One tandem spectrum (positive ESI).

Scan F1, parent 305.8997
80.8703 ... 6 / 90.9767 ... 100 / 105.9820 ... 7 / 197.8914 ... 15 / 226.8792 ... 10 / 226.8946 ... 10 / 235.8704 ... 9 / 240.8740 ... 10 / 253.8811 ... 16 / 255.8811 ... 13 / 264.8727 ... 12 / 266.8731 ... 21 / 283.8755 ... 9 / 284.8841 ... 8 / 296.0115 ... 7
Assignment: Reads as inorganic or metal-containing ion. Elutes at 8.4 min.

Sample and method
Acquired on: Q Exactive
Study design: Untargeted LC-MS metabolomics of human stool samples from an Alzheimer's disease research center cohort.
Run type: blank
Data set: U19 Stanford ADRC Samples
